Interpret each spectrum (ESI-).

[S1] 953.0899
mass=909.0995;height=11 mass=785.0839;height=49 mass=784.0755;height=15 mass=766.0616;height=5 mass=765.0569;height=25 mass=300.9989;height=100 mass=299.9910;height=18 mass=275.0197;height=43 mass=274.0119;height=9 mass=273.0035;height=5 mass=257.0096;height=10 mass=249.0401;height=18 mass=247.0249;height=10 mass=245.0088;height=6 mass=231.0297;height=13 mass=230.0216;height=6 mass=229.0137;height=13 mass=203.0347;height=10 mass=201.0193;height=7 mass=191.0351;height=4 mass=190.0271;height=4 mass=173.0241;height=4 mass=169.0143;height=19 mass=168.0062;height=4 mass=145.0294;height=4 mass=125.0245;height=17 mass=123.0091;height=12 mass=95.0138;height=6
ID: [M-H]- of C41H30O27; a weak lead is O=C(OC1C(O)OC2COC(=O)c3cc(O)c(O)c(O)c3-c3c(cc(O)c(O)c3O)C(=O)OC2C1OC(=O)c1cc(O)c(O)c(Oc2c(C(=O)O)cc(O)c(O)c2O)c1)c1cc(O)c(O)c(O)c1 or something close to it. Collision energy 27.5.
Fragment ions: m/z 909.0995 C40H29O25- loss of CO2 | m/z 785.0839 C34H25O22- | m/z 784.0755 C34H24O22-• | m/z 765.0569 C34H21O21- | m/z 275.0197 C13H7O7- | m/z 249.0401 C12H9O6- | m/z 247.0249 C12H7O6- | m/z 231.0297 C12H7O5- | m/z 203.0347 C11H7O4- | m/z 169.0143 C7H5O5- | m/z 125.0245 C6H5O3- | m/z 95.0138 C5H3O2-

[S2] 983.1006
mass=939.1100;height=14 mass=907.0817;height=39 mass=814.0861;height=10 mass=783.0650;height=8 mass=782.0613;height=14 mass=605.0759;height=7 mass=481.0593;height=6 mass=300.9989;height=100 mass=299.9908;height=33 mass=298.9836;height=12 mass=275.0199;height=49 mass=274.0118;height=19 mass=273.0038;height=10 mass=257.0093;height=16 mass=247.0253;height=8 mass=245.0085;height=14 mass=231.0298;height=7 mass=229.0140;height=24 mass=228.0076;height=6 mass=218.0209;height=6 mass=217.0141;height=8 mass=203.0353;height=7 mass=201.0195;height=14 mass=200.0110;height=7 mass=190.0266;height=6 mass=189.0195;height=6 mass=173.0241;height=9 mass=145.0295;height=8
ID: Ion C42H31O28-, likely [M-H]- of C42H32O28; structure open. Collision energy 27.5.
Structure candidates for C42H32O28 [M-H]-, most likely first: COC(=O)C1OC(=O)c2cc(O)c(O)c(O)c2C1C(=CC(=O)O)C(=O)OC1C2COC(=O)c3cc(O)c(O)c(O)c3-c3c(cc(O)c(O)c3O)C(=O)OC1C(O)C(OC(=O)c1cc(O)c(O)c(O)c1)O2 (in silico) (13%) | not listed (87%)
Fragment ions: m/z 939.1100 C41H31O26- loss of CO2 | m/z 907.0817 C40H27O25- loss of C2H4O3 | m/z 782.0613 C34H22O22-• | m/z 275.0199 C13H7O7- | m/z 247.0253 C12H7O6- | m/z 231.0298 C12H7O5- | m/z 203.0353 C11H7O4- | m/z 145.0295 C9H5O2-

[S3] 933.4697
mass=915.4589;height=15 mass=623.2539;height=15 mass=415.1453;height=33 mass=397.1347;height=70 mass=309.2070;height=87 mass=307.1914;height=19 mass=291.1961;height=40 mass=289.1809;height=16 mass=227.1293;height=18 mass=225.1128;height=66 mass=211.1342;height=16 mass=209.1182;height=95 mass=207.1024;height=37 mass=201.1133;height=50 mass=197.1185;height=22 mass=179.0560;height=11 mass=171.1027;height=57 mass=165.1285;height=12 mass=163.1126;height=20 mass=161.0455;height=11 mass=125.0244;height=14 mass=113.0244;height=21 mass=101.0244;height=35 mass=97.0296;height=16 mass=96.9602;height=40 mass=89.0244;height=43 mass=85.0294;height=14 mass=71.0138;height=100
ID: Best ion formula, uncertain: C45H73O20-. Collision energy 27.5.
Fragment ions: m/z 915.4589 C45H71O19- loss of H2O | m/z 623.2539 C27H43O16- | m/z 415.1453 C15H27O13- | m/z 397.1347 C15H25O12- | m/z 309.2070 C18H29O4- | m/z 307.1914 C18H27O4- | m/z 291.1961 C18H27O3- | m/z 289.1809 C18H25O3- | m/z 227.1293 C12H19O4- | m/z 225.1128 C12H17O4- | m/z 211.1342 C12H19O3- | m/z 209.1182 C12H17O3- | m/z 207.1024 C12H15O3- | m/z 201.1133 C10H17O4- | m/z 197.1185 C11H17O3- | m/z 179.0560 C6H11O6- | m/z 171.1027 C9H15O3- | m/z 165.1285 C11H17O- | m/z 163.1126 C11H15O- | m/z 161.0455 C6H9O5- | m/z 125.0244 C6H5O3- | m/z 113.0244 C5H5O3- | m/z 101.0244 C4H5O3- | m/z 97.0296 C5H5O2- | m/z 89.0244 C3H5O3- | m/z 85.0294 C4H5O2- | m/z 71.0138 C3H3O2-

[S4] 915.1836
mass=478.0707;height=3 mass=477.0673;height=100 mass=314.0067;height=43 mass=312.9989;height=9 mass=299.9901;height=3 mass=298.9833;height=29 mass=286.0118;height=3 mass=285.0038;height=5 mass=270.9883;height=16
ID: Best ion formula, uncertain: C41H39O24-. Collision energy 27.5.
Fragment ions: m/z 477.0673 C21H17O13-

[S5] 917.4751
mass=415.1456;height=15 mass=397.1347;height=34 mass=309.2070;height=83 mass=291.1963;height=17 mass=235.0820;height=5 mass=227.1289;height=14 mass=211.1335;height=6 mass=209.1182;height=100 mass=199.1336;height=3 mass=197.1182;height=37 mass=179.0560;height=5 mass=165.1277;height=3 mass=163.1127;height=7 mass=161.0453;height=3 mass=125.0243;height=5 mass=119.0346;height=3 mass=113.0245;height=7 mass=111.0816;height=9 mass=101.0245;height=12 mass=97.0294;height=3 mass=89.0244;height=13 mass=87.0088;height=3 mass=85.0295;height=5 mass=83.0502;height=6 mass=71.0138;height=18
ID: Best ion formula, uncertain: C45H73O19-. Collision energy 27.5.
Fragment ions: m/z 415.1456 C15H27O13- | m/z 397.1347 C15H25O12- | m/z 309.2070 C18H29O4- | m/z 291.1963 C18H27O3- | m/z 235.0820 C9H15O7- | m/z 227.1289 C12H19O4- | m/z 211.1335 C12H19O3- | m/z 209.1182 C12H17O3- | m/z 197.1182 C11H17O3- | m/z 179.0560 C6H11O6- | m/z 163.1127 C11H15O- | m/z 125.0243 C6H5O3- | m/z 113.0245 C5H5O3- | m/z 111.0816 C7H11O- | m/z 101.0245 C4H5O3- | m/z 89.0244 C3H5O3- | m/z 85.0295 C4H5O2- | m/z 83.0502 C5H7O- | m/z 71.0138 C3H3O2-

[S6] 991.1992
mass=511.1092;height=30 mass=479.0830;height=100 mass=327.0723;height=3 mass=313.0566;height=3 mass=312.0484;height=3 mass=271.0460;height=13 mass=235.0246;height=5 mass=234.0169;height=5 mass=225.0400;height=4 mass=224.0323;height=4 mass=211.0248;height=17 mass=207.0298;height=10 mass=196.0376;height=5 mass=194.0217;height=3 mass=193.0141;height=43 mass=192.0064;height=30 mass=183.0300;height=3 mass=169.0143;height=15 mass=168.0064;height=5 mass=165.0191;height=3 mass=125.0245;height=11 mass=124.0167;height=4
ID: Best ion formula, uncertain: C43H43O27-. Collision energy 27.5.
Fragment ions: m/z 511.1092 C22H23O14- | m/z 479.0830 C21H19O13- | m/z 271.0460 C11H11O8- | m/z 235.0246 C11H7O6- | m/z 211.0248 C9H7O6- | m/z 207.0298 C10H7O5- | m/z 193.0141 C9H5O5- | m/z 169.0143 C7H5O5- | m/z 125.0245 C6H5O3-

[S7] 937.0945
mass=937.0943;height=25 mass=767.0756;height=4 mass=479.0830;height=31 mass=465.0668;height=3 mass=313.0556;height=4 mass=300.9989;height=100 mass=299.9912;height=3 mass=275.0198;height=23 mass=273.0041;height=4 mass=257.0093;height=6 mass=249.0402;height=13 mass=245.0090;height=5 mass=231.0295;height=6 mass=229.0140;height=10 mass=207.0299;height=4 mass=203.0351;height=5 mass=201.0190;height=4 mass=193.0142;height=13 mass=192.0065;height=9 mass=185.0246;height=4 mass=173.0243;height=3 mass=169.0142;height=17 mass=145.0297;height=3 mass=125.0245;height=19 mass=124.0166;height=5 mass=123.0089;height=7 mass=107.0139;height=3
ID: [M-H]- of C41H30O26; a weak lead is Tellimagrandin II, O=C(OC1OC2COC(=O)c3cc(O)c(O)c(O)c3-c3c(cc(O)c(O)c3O)C(=O)OC2C(OC(=O)c2cc(O)c(O)c(O)c2)C1OC(=O)c1cc(O)c(O)c(O)c1)c1cc(O)c(O)c(O)c1 or something close to it. Collision energy 27.5.
Structure candidates for C41H30O26 [M-H]-, most likely first: Tellimagrandin II, O=C(OC1OC2COC(=O)c3cc(O)c(O)c(O)c3-c3c(cc(O)c(O)c3O)C(=O)OC2C(OC(=O)c2cc(O)c(O)c(O)c2)C1OC(=O)c1cc(O)c(O)c(O)c1)c1cc(O)c(O)c(O)c1 (14%) | not listed (86%)
Fragment ions: m/z 937.0943 precursor | m/z 767.0756 C34H23O21- | m/z 479.0830 C21H19O13- | m/z 275.0198 C13H7O7- | m/z 249.0402 C12H9O6- | m/z 231.0295 C12H7O5- | m/z 203.0351 C11H7O4- | m/z 193.0142 C9H5O5- | m/z 169.0142 C7H5O5- | m/z 125.0245 C6H5O3-

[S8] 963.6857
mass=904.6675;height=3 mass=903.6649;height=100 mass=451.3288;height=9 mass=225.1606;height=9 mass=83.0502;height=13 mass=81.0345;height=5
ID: Tentatively O=C1CCCCC(=O)NCCCCCCNC(=O)CCCCC(=O)NCCCCCCNC(=O)CCCCC(=O)NCCCCCCNC(=O)CCCCC(=O)NCCCCCCN1 (C48H88N8O8, [M+CH3COO]-). Collision energy 27.5.
Structure candidates for C48H88N8O8 [M+CH3COO]-, most likely first: O=C1CCCCC(=O)NCCCCCCNC(=O)CCCCC(=O)NCCCCCCNC(=O)CCCCC(=O)NCCCCCCNC(=O)CCCCC(=O)NCCCCCCN1 (68%) | not listed (32%)
Fragment ions: m/z 903.6649 C48H87N8O8- loss of C2H4O2 | m/z 225.1606 C12H21N2O2- | m/z 83.0502 C5H7O- | m/z 81.0345 C5H5O-

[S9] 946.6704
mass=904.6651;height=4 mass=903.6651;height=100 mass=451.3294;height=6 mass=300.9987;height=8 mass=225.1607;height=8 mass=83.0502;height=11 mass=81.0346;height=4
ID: Neutral losses: HNCO to 903.6651. Low-mass fragments fit 83.0502 C5H7O-. Collision energy 27.5.

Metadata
Species named by the depositors: Bergenia purpurascens
Acquired on: Q Exactive
Project: Reference metabolome of Bergenia purpurascens, several tissues, redundant spectra removed
